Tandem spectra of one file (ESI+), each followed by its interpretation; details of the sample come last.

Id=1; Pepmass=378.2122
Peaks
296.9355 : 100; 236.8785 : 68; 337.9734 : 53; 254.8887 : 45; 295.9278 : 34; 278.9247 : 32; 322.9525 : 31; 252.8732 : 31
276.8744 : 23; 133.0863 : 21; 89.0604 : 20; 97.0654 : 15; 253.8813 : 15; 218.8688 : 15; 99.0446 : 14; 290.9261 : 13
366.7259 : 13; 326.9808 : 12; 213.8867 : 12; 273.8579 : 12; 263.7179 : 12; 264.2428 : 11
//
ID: Best ion formula, uncertain: C17H32NO8+. This spectrum alone may not be enough to confirm it. Some main peaks are unassigned, so the spectrum may be mixed. tR 23.6 min. CE 30.

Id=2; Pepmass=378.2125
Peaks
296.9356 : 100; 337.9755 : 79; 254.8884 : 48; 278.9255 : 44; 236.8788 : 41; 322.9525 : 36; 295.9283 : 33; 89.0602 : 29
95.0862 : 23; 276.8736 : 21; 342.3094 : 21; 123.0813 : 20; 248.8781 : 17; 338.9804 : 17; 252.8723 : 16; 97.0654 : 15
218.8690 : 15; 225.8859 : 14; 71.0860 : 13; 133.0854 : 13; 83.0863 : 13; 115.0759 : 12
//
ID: Formula: undetermined. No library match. tR 23.1 min. CE 30.

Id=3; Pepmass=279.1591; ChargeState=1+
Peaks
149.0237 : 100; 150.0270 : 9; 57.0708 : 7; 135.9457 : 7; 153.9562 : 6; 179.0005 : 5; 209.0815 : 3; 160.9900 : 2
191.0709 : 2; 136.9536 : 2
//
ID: C16H23O4+; most likely C16H22O4 as [M+H]+. No structure assigned. Likely class: Benzene and substituted derivatives. A better scan would help confirm this. Estimated probability 0.93. tR 23.4 min. CE 30.
Peak assignments: 149.0237 C8H5O3+; 57.0708 C4H9+
Candidates for C16H22O4 [M+H]+, with the chance of each: Dibutyl phthalate, CCCCOC(=O)c1ccccc1C(=O)OCCCC (0.30); Diisobutyl phthalate, CC(C)COC(=O)c1ccccc1C(=O)OCC(C)C (0.08); other (0.62)

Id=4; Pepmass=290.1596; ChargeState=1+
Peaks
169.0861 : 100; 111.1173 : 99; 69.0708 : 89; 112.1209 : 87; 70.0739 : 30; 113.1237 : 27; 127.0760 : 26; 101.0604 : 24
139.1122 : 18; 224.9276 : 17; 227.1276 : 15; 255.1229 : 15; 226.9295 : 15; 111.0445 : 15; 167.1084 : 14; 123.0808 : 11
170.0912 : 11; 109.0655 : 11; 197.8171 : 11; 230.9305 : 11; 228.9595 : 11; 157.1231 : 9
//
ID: Best ion formula, uncertain: C13H24NO6+. Estimated probability 0.64. tR 23.4 min. CE 30.
Peak assignments: 255.1229 C13H19O5+; 227.1276 C12H19O4+; 169.0861 C9H13O3+; 157.1231 C9H17O2+; 139.1122 C9H15O+; 127.0760 C7H11O2+; 123.0808 C8H11O+; 111.1173 C8H15+; 111.0445 C6H7O2+; 109.0655 C7H9O+; 101.0604 C5H9O2+; 69.0708 C5H9+

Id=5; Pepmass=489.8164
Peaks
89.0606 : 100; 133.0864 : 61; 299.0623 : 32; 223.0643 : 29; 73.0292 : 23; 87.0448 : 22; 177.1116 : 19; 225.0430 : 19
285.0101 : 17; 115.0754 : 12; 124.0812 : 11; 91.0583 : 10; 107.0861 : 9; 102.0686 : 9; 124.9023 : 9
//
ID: Formula: undetermined. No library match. The spectrum may be mixed. tR 23.5 min. CE 30.

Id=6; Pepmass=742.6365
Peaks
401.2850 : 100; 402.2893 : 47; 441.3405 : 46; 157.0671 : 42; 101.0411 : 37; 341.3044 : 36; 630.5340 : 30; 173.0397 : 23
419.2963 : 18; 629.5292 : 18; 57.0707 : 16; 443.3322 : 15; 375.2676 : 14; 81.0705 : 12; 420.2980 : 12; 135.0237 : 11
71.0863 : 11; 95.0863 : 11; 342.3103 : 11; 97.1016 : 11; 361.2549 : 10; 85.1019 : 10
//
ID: Formula: undetermined. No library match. The spectrum may be mixed. tR 22.8 min. CE 30.

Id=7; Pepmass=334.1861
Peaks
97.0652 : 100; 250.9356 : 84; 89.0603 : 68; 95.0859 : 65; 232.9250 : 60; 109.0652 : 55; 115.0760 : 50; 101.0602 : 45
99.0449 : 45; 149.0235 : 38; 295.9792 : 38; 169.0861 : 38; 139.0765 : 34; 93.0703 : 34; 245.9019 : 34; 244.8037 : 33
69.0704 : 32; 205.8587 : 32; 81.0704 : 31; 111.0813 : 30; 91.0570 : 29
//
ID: Best ion formula, uncertain: C15H28NO7+. This spectrum alone may not be enough to confirm it. Estimated probability 0.83. tR 23.1 min. CE 30.
Peak assignments: 169.0861 C9H13O3+; 149.0235 C8H5O3+; 139.0765 C8H11O2+; 115.0760 C6H11O2+; 111.0813 C7H11O+; 109.0652 C7H9O+; 101.0602 C5H9O2+; 99.0449 C5H7O2+; 97.0652 C6H9O+; 95.0859 C7H11+; 93.0703 C7H9+; 89.0603 C4H9O2+; 81.0704 C6H9+; 69.0704 C5H9+

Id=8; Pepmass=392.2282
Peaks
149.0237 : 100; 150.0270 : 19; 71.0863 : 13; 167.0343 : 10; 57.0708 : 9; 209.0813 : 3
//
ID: Best ion formula, uncertain: C18H34NO8+. This spectrum alone may not be enough to confirm it. Estimated probability 0.65. The spectrum may be mixed. tR 23.3 min. CE 30.
Peak assignments: 167.0343 C8H7O4+; 149.0237 C8H5O3+; 71.0863 C5H11+; 57.0708 C4H9+

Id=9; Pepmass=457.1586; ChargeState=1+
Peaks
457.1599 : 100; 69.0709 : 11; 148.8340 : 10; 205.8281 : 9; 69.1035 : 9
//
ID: Composition C21H26N2NaO8+; not identified further. Another ion of the same compound would help confirm this. tR 23.6 min. CE 30.

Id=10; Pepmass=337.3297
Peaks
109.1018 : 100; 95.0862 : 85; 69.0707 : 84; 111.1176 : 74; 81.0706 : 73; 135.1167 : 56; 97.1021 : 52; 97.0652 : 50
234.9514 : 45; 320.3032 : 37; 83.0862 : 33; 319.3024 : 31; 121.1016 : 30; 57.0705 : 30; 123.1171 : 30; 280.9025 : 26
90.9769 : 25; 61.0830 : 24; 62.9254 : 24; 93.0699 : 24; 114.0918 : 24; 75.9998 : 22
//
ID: A weak lead: FA 22:2 amide, C22H41NO, [M+H]+. What was isolated is the M+1 isotope of that ion. Estimated probability 0.53. tR 24.0 min. CE 30.

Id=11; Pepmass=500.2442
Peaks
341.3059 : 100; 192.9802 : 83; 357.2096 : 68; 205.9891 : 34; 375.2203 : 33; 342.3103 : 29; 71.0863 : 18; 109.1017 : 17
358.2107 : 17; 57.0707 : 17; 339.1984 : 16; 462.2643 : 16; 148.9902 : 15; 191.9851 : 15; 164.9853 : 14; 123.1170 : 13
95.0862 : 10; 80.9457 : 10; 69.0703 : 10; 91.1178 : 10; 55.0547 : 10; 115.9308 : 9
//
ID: Formula: undetermined. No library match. tR 22.9 min. CE 30.

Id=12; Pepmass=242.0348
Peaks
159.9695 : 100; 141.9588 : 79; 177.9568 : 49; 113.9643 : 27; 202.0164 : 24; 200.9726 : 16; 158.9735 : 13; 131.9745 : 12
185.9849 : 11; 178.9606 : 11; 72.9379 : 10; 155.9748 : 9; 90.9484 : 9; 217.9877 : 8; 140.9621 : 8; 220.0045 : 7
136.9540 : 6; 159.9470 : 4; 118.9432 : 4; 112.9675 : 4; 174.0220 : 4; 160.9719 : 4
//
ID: Likely inorganic or metal-containing ion. Estimated probability 0.80. tR 23.1 min. CE 30.

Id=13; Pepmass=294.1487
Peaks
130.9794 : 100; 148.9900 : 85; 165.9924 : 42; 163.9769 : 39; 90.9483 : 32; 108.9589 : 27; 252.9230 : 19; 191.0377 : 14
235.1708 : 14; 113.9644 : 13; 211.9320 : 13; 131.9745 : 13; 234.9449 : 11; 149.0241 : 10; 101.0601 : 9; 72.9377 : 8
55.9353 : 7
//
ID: Reads as iron adduct ion (FeC12H30O4+). Estimated probability 0.76. tR 23.9 min. CE 30.

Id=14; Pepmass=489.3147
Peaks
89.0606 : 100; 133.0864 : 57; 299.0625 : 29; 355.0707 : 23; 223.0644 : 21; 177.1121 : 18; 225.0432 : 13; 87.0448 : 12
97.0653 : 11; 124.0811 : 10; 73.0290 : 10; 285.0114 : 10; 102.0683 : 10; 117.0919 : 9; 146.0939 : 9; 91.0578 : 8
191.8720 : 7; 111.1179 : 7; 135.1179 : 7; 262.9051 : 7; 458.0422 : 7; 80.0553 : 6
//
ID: Formula: undetermined. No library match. tR 23.5 min. CE 30.

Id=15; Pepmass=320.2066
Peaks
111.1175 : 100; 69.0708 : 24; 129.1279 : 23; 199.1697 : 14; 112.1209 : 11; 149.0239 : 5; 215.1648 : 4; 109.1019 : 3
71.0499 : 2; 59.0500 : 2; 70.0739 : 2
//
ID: C15H30NO6+; most likely C15H26O6 as [M+NH4]+. No structure assigned. Estimated probability 0.78. The spectrum may be mixed. tR 23.4 min. CE 30.
Peak assignments: 199.1697 C12H23O2+; 149.0239 C8H5O3+; 129.1279 C8H17O+; 111.1175 C8H15+; 69.0708 C5H9+

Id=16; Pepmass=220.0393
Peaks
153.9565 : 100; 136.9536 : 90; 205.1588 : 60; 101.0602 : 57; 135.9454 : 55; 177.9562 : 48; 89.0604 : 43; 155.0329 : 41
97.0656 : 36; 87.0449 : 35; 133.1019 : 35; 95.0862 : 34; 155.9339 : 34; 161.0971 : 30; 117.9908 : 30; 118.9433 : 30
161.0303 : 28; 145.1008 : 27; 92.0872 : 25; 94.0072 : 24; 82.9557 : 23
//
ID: Reads as iron adduct ion (FeC7H16O4+). A better scan would help confirm this. Estimated probability 0.71. tR 24.0 min. CE 30.

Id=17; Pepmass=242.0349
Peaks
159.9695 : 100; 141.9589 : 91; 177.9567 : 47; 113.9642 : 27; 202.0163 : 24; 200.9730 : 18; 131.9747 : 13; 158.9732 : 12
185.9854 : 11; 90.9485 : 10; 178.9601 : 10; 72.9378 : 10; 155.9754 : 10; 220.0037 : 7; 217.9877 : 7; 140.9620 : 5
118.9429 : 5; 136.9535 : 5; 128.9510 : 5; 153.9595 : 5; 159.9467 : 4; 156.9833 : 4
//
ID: Likely inorganic or metal-containing ion. Estimated probability 0.80. tR 24.0 min. CE 30.

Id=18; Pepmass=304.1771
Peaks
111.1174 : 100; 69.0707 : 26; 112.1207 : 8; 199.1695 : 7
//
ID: Best ion formula, uncertain: C15H22N5O2+. This spectrum alone may not be enough to confirm it. Estimated probability 0.70. The spectrum may be mixed. tR 24.0 min. CE 30.
Peak assignments: 111.1174 C8H15+; 69.0707 C5H9+
Candidates for C15H21N5O2 [M+H]+, with the chance of each: N=C(N)NCCCC1NC(=O)C(Cc2ccccc2)NC1=O (0.48); other (0.52)

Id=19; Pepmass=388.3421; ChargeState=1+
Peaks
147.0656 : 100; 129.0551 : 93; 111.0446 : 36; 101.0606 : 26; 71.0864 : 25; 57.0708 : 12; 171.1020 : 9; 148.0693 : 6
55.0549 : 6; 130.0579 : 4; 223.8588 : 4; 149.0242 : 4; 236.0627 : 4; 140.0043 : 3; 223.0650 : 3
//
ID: [M+NH4]+ of C22H42O4, probably Di(2-ethylhexyl) adipate, CCCCC(CC)COC(=O)CCCCC(=O)OCC(CC)CCCC. Likely class: Fatty Acyls. Estimated probability 0.77. tR 23.4 min. CE 30.
Peak assignments: 171.1020 C9H15O3+; 147.0656 C6H11O4+; 129.0551 C6H9O3+; 111.0446 C6H7O2+; 101.0606 C5H9O2+; 71.0864 C5H11+; 57.0708 C4H9+ from *CCCC; 55.0549 C4H7+
Candidates for C22H42O4 [M+NH4]+, with the chance of each: Di(2-ethylhexyl) adipate, CCCCC(CC)COC(=O)CCCCC(=O)OCC(CC)CCCC (0.77); other (0.23)

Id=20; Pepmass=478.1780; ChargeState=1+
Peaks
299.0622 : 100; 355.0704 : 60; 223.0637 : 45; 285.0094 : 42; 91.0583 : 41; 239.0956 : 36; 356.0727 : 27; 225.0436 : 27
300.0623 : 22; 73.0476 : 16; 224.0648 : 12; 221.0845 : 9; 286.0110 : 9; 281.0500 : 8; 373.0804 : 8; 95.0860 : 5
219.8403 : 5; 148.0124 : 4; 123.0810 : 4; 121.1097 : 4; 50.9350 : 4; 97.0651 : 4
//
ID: Likely siloxane background ion. Estimated probability 0.95. tR 23.4 min. CE 30.

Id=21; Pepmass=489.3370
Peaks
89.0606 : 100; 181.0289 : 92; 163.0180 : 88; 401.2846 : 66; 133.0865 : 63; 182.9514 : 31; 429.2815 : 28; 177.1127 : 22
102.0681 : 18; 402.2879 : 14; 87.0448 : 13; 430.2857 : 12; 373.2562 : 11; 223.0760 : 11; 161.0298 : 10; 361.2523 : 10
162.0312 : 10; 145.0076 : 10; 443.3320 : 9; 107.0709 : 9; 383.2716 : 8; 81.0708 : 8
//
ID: Formula: undetermined. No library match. tR 22.9 min. CE 30.

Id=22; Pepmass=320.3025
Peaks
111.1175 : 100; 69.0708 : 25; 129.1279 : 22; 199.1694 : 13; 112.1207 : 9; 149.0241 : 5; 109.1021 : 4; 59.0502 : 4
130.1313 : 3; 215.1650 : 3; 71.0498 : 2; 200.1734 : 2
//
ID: Best ion formula, uncertain: C22H39O+. What was isolated is the M+1 isotope of that ion. Estimated probability 0.82. The spectrum may be mixed. tR 23.2 min. CE 30.

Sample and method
Organism listed for the study: Reticulitermes speratus
Mass spectrometer: Q Exactive
Run details: isolate: QF_MT552; organism: Reticulitermes speratus; tissue: Queen food
